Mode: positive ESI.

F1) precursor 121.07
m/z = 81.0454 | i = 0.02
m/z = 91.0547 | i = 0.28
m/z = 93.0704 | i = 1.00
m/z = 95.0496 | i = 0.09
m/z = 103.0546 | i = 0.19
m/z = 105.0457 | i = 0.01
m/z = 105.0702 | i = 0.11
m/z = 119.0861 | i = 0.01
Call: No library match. No confident formula. Elutes at 0.0 min.

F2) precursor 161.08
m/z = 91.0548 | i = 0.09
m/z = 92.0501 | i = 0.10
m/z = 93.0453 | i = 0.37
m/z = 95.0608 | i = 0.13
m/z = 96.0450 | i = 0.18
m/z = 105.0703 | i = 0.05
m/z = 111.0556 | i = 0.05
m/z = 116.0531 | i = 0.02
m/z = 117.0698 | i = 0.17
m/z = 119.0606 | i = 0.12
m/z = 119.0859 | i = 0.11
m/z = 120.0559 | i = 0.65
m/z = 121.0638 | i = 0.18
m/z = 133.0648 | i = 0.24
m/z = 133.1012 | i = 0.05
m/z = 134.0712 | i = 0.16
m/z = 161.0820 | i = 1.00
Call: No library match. No confident formula. By mass alone: 96.0450 C5H6NO+, 95.0608 C5H7N2+, 93.0453 C5H5N2+, 92.0501 C6H6N+. Elutes at 0.1 min.

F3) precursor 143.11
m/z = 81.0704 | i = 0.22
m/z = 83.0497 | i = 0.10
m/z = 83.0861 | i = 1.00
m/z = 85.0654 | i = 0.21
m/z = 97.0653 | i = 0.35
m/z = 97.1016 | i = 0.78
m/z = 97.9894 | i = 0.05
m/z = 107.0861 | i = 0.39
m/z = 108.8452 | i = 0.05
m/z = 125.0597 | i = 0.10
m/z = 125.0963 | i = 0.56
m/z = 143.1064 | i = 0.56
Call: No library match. No confident formula. Elutes at 0.1 min.

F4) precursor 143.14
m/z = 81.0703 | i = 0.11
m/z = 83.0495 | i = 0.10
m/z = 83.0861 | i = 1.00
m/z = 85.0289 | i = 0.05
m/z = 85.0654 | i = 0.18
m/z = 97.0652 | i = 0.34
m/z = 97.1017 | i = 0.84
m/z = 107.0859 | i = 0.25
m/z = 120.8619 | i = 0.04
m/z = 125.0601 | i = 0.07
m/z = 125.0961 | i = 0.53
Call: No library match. No confident formula. Elutes at 0.1 min.

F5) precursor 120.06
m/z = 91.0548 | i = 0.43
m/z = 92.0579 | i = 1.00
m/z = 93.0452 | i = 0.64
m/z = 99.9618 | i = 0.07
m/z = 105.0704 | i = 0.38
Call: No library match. No confident formula. Elutes at 0.1 min.

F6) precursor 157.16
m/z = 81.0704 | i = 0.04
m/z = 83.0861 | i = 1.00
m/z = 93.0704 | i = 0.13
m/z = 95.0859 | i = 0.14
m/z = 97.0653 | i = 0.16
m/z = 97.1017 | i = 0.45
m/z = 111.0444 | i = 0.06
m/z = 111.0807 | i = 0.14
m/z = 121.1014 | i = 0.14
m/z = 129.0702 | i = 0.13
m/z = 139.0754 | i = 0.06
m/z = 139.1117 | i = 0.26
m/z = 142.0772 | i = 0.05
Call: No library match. No confident formula. By mass alone: 97.1017 C7H13+, 83.0861 C6H11+. Elutes at 0.1 min.

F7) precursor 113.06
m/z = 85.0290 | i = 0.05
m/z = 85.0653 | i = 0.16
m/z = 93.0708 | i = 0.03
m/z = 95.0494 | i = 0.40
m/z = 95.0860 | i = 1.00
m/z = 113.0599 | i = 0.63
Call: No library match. No confident formula. By mass alone: 95.0494 C6H7O+, 85.0653 C5H9O+. Elutes at 0.1 min.

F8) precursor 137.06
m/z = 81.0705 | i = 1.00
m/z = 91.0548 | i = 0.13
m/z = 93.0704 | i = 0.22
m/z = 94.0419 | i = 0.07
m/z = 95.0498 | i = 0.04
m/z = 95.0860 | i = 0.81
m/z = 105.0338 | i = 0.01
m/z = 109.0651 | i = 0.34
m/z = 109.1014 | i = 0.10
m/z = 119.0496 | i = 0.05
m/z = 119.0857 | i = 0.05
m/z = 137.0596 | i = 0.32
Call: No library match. No confident formula. By mass alone: 109.0651 C7H9O+, 93.0704 C7H9+, 91.0548 C7H7+, 81.0705 C6H9+. Elutes at 0.1 min.

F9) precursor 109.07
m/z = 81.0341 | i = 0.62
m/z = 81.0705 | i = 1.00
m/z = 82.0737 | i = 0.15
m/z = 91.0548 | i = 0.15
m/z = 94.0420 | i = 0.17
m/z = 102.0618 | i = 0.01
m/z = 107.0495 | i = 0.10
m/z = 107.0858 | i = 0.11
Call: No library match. No confident formula. Elutes at 0.1 min.

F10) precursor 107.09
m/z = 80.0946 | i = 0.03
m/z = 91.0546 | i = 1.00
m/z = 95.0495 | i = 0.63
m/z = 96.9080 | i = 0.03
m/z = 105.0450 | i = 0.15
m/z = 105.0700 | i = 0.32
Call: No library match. No confident formula. Elutes at 0.1 min.

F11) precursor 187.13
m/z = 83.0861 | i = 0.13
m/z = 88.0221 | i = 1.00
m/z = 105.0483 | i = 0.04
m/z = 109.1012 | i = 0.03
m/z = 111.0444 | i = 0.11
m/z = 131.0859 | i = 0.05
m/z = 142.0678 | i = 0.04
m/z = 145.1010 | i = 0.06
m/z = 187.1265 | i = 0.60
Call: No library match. No confident formula. Elutes at 0.1 min.

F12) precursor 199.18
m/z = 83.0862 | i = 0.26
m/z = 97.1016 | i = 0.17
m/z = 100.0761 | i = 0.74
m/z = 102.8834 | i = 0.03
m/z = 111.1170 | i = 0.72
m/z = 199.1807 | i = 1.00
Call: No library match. No confident formula. By mass alone: 111.1170 C8H15+, 100.0761 C5H10NO+, 97.1016 C7H13+, 83.0862 C6H11+. Elutes at 0.1 min.

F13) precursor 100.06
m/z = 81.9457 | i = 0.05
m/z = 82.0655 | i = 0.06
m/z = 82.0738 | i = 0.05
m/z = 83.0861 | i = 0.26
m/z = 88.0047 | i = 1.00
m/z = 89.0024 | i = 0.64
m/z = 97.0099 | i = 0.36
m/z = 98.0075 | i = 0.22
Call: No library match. No confident formula. Elutes at 0.1 min.

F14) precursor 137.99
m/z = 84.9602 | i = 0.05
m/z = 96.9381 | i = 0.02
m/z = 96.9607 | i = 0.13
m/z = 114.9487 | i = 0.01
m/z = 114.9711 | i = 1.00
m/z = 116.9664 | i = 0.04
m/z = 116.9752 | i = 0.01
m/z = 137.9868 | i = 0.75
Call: Likely inorganic or metal-containing ion. (p = 0.80). Elutes at 0.2 min.

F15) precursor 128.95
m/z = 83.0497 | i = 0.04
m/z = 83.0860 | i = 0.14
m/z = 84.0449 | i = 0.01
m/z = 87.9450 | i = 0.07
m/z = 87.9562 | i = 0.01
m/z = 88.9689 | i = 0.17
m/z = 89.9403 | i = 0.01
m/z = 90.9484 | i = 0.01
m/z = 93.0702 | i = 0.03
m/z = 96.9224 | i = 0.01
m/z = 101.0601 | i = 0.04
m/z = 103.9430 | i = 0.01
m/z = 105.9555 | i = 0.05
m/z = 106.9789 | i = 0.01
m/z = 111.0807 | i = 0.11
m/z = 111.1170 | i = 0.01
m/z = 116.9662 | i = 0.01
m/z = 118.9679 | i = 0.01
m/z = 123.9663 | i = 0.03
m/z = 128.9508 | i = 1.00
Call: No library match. No confident formula. Elutes at 0.2 min.

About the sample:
Source: Streptomyces albus
Acquired on: Q Exactive
Preparation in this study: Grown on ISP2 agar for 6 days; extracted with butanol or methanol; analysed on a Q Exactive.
Study design: Streptomyces albus ATCC 21838 was grown on ISP2 agar and extracted with butanol and methanol to profile its metabolites.
Extract: methanol
Medium: ISP2 agar
Time: 6 days
Strain: ATCC 21838
Title: Streptomyces albus ATCC 21838
